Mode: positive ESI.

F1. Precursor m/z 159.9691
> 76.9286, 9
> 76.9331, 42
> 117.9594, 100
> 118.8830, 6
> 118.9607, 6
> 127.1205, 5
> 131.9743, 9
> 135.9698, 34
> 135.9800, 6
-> Likely inorganic or metal-containing ion. Confidence 0.80. RT = 5.4 min

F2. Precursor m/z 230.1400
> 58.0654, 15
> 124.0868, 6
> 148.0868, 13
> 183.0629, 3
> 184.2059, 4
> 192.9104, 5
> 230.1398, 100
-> Likely formula C12H15N5 ([M+H]+, ion C12H16N5+). A better scan would help confirm this. Confidence 0.83. RT = 5.5 min.
Annotated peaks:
58.0654 C3H8N+
124.0868 C6H10N3+
148.0868 C8H10N3+ (C4H6N2 lost)
230.1398 C12H16N5+ (precursor)

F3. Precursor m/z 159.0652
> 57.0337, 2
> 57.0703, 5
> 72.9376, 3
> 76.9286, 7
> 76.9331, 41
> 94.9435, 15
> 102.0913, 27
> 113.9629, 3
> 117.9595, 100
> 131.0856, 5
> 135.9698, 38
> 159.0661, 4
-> Likely inorganic or metal-containing ion. Confidence 0.80. RT = 5.2 min

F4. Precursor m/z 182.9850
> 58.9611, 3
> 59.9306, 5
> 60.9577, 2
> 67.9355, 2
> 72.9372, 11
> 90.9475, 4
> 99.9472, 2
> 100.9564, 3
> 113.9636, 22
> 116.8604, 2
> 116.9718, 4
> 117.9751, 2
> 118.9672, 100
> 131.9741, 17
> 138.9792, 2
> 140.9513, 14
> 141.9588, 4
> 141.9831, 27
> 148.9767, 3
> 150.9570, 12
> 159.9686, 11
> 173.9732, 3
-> Likely inorganic or metal-containing ion. Confidence 0.80. RT = 5.6 min

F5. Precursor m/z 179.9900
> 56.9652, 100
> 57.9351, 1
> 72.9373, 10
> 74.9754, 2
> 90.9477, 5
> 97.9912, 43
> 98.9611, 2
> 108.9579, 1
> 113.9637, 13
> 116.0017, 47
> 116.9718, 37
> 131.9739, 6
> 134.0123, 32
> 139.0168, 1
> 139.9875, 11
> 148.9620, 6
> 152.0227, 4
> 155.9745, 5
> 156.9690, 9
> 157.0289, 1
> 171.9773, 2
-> Likely inorganic or metal-containing ion. Confidence 0.80. RT = 5.6 min

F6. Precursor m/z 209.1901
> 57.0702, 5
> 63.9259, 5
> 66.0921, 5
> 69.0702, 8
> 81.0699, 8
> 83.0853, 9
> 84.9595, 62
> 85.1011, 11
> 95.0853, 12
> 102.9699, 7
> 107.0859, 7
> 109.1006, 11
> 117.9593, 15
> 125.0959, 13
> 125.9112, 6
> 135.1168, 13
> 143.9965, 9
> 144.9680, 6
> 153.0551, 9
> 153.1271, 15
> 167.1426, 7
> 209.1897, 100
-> The ion is C14H25O+. Confidence 1.00. RT = 5.3 min.
Annotated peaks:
57.0702 C4H9+
69.0702 C5H9+
81.0699 C6H9+
83.0853 C6H11+
85.1011 C6H13+
95.0853 C7H11+
107.0859 C8H11+
109.1006 C8H13+
125.0959 C8H13O+ (C6H12 lost)
135.1168 C10H15+ (C4H10O lost)
153.1271 C10H17O+ (C4H8 lost)
167.1426 C11H19O+ (C3H6 lost)
209.1897 C14H25O+ (precursor)
Possible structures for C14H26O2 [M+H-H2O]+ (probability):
2,4,7,9-Tetramethyl-5-decyne-4,7-diol, CC(C)CC(C)(O)C#CC(C)(O)CC(C)C 0.30
other 0.70

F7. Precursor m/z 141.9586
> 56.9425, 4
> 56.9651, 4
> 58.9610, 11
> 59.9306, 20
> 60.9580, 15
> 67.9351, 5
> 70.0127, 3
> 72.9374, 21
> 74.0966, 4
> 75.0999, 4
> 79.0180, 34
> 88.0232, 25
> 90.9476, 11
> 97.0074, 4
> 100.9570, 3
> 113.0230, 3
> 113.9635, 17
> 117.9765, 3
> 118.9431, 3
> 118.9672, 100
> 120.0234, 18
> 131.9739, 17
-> Likely inorganic or metal-containing ion. Confidence 0.80. RT = 5.4 min

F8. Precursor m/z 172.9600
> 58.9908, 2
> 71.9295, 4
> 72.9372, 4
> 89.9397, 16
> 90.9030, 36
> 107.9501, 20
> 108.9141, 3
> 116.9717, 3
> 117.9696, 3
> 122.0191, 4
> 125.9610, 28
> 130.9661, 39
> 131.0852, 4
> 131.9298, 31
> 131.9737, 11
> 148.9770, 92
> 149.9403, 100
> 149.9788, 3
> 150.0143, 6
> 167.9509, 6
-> Likely inorganic or metal-containing ion. Confidence 0.80. RT = 5.4 min

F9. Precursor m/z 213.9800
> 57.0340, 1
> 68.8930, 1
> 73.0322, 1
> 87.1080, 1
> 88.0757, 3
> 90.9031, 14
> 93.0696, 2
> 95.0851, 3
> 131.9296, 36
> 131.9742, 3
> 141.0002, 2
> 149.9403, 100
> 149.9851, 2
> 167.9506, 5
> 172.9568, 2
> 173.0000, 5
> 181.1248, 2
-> Likely inorganic or metal-containing ion. Confidence 0.80. RT = 5.5 min

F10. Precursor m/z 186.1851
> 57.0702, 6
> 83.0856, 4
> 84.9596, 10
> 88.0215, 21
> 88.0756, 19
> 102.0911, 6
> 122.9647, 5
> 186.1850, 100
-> The ion is C11H24NO+. RT = 5.5 min

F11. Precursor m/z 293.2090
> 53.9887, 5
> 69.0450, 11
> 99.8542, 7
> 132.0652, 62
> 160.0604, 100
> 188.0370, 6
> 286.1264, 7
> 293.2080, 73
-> Best ion formula, uncertain: C16H30NaO3+. Another ion of the same compound would help confirm this. Some main peaks are unassigned, so the spectrum may be mixed. RT = 5.5 min

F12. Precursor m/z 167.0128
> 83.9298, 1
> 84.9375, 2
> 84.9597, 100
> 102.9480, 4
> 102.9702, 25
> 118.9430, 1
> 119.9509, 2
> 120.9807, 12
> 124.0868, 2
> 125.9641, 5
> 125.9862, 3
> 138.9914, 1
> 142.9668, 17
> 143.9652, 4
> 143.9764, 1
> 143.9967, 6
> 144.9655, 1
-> Likely inorganic or metal-containing ion. Confidence 0.80. RT = 5.3 min

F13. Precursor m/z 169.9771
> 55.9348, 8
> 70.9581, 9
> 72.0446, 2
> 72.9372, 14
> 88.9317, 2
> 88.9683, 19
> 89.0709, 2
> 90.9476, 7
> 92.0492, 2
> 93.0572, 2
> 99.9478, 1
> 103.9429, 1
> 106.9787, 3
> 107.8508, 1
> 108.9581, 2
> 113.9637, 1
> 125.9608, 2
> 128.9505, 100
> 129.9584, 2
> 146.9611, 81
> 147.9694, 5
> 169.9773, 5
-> Likely inorganic or metal-containing ion. Confidence 0.80. RT = 5.6 min

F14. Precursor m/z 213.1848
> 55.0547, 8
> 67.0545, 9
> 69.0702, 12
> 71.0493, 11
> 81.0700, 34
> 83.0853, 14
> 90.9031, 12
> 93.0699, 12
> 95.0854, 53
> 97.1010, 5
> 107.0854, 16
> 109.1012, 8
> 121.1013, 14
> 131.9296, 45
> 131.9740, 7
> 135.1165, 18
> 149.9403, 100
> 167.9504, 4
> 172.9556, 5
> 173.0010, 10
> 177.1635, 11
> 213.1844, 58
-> Likely formula C13H24O2 ([M+H]+, ion C13H25O2+). Confidence 0.88. RT = 5.4 min.
Annotated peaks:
55.0547 C4H7+
67.0545 C5H7+
69.0702 C5H9+
71.0493 C4H7O+
81.0700 C6H9+
83.0853 C6H11+
93.0699 C7H9+
95.0854 C7H11+
97.1010 C7H13+
107.0854 C8H11+
109.1012 C8H13+
135.1165 C10H15+ (C3H10O2 lost)
177.1635 C13H21+ (2 H2O lost)
213.1844 C13H25O2+ (precursor)

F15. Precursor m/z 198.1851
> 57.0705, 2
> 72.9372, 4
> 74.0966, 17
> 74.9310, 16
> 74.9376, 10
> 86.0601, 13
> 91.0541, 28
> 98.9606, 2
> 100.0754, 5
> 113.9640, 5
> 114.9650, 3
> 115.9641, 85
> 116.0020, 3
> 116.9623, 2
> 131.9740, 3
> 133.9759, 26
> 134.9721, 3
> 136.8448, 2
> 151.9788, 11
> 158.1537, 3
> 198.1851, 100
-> Best ion formula, uncertain: C12H24NO+. A better scan would help confirm this. RT = 5.5 min

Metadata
Organism: Homo sapiens
Instrument: Q Exactive
Study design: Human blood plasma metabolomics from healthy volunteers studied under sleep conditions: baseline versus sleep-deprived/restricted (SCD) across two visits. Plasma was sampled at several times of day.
Extract: methanol-water (4:1)
Method: C18 positive mode Q Exactive
Clinical group: sleep deprivation
Material: blood plasma
Sampling clock time: 5:20
Time: Visit1
Title: ONR Primary - Human-Plasma
Tags: GNPS, metabolomics, sleep, humans
